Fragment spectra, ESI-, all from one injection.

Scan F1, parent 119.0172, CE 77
• 59.014 — 0.09 C2H3O2- loss of C2H4S
• 60.975 — 0.11 CHOS- loss of C3H6O
• 70.025 — 0.09
• 76.970 — 0.59 CHO2S- loss of C3H6
• 119.017 — 1.00 precursor
ID: Ion formula probably C4H7O2S-. A better scan would help confirm this. Confidence 0.86. The spectrum may be mixed. Retention 8.5 min.

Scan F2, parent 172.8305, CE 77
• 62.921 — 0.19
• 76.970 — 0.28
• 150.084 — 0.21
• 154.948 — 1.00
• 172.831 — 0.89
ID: Reads as inorganic or metal-containing ion. Confidence 0.65. The spectrum may be mixed. Retention 8.5 min.

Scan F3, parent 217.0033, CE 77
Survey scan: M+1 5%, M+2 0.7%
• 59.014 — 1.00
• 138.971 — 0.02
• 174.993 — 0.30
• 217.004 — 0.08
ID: Losses from the precursor: C2H2O to 174.993. Candidate ion formulas, none certain: C4H11O6P2- (79% of fragment height). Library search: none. Retention 8.6 min.

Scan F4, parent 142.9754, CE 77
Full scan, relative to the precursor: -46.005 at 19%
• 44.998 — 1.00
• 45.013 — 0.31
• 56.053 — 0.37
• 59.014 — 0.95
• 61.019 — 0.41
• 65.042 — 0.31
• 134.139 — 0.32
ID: Likely salt cluster ion: C3H4O4K-. Confidence 0.97. Retention 8.6 min.

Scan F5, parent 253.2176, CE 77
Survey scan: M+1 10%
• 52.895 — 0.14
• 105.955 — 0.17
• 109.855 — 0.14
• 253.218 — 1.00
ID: The ion is C16H29O2-. Retention 8.6 min.

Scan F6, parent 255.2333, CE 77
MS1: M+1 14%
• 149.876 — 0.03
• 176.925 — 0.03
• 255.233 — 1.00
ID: Ion formula probably C16H31O2-. A better scan would help confirm this. Retention 8.6 min.

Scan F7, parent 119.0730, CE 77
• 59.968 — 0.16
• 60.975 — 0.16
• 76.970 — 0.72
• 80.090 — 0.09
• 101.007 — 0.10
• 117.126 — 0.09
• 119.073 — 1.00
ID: Reads as inorganic or metal-containing ion. Confidence 0.80. The spectrum may be mixed. Retention 8.6 min.

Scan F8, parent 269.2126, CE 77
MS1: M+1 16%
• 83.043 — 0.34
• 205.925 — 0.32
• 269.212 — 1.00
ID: Ion formula probably C16H29O3-. A better scan would help confirm this. Retention 8.6 min.

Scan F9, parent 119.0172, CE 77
• 76.970 — 0.74 CHO2S- loss of C3H6
• 101.890 — 0.07
• 119.017 — 1.00 precursor
ID: The ion is C4H7O2S-. A better scan would help confirm this. Confidence 0.98. The spectrum may be mixed. Retention 8.6 min.
Candidates for C4H8O2S [M-H]-, with the chance of each: 4-sulfanylbutanoic acid, O=C(O)CCCS: 26%; not listed: 74%

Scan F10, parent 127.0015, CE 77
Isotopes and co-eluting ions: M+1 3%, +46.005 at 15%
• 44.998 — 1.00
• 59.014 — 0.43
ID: Likely salt cluster ion: C3H4O4Na-. Confidence 0.97. Retention 8.6 min.

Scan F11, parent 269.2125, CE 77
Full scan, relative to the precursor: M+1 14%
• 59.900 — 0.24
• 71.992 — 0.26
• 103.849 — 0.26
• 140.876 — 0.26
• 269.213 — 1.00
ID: Ion formula probably C16H29O3-. Retention 8.6 min.

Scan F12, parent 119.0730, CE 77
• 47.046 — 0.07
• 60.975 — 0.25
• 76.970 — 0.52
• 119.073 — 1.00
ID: Reads as inorganic or metal-containing ion. A better scan would help confirm this. Confidence 0.78. The spectrum may be mixed. Retention 8.7 min.

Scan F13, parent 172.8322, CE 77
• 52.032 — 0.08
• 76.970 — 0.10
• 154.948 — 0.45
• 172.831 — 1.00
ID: Reads as inorganic or metal-containing ion. A better scan would help confirm this. Confidence 0.78. Retention 8.7 min.

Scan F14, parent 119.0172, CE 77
• 59.968 — 0.07
• 60.975 — 0.13 CHOS- loss of C3H6O
• 76.970 — 0.65 CHO2S- loss of C3H6
• 119.017 — 1.00 precursor
ID: Ion formula probably C4H7O2S-. Likely class: Sulfonyls. Confidence 0.51. The spectrum may be mixed. Retention 8.7 min.

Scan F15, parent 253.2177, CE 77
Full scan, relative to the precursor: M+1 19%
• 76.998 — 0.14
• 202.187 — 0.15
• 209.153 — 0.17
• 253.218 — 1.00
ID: C16H29O2-; most likely C16H30O2 as [M-H]-. No structure assigned. Retention 8.7 min.

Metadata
Source: Escherichia coli
MS platform: Thermo Orbitrap Exploris 240
Time: 4 h
Material: bacterial cell pellet
Dose: 4x MIC
Strain: clinical isolate
Data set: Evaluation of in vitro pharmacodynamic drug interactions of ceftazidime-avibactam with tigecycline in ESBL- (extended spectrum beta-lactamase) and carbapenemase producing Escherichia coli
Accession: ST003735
